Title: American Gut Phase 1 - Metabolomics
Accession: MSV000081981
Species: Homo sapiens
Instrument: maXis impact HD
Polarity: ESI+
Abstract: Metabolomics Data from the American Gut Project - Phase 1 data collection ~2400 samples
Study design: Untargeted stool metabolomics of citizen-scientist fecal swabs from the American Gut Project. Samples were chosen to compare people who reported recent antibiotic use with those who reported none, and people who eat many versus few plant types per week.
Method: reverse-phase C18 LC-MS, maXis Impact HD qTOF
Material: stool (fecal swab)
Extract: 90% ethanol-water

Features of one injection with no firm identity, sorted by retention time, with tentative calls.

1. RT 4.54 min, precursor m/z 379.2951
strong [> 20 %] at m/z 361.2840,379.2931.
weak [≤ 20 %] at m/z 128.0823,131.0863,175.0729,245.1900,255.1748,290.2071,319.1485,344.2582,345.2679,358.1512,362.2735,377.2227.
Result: Tentative composition C22H39N2O3+. Confidence 0.83.
Annotated peaks: m/z 245.1900 C17H25O+ (C5H14N2O2 lost) | m/z 344.2582 C22H34NO2+ (H2O + NH3 lost) | m/z 361.2840 C22H37N2O2+ (H2O lost) | m/z 379.2931 precursor

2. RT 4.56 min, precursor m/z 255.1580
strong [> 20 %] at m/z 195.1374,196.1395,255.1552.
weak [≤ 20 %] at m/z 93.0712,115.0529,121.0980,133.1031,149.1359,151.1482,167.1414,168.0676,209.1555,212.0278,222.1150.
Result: Ranked ion formulas (unconfirmed): C14H23O4+, score 0.61. The first would be C14H22O4 as [M+H]+. Under C14H23O4+: fragments: 195.1374 C12H19O2+, 151.1482 C11H19+, 115.0529 C9H7+. Precursor loses C2H4O2 to 195.1374.

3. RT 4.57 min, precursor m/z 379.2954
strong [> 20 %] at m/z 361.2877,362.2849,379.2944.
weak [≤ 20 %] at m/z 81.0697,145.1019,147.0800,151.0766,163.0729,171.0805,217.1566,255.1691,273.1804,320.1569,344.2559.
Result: Tentative composition C22H39N2O3+.

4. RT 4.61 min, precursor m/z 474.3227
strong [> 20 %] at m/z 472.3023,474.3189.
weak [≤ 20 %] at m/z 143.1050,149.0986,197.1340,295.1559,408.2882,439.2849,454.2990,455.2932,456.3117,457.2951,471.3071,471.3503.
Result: Precursor loses NH3 to 457.2951, H2O to 456.3117, H2O + NH3 to 439.2849.

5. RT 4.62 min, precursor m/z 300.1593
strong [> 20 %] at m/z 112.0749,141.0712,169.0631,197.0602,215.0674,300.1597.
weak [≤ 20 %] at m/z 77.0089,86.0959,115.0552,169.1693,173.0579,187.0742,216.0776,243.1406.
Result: Ion C18H22NO3+, likely [M+H]+ of C18H21NO3; structure open.

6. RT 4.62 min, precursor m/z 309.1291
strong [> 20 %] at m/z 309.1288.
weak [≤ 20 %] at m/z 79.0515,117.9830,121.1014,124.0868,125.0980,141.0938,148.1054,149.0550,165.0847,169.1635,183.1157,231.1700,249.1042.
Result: Tentative composition C14H22NaO6+. A better scan would help confirm this.

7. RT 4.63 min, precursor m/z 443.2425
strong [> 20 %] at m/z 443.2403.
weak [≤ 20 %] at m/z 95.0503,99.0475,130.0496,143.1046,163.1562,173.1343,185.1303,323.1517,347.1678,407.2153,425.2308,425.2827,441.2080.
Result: Composition C26H35O6+; not identified further. A better scan would help confirm this.

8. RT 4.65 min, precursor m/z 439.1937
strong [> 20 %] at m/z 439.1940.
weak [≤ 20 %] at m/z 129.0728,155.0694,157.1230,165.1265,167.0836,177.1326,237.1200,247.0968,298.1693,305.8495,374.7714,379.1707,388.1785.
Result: Tentative composition C20H32NaO9+. A better scan would help confirm this.
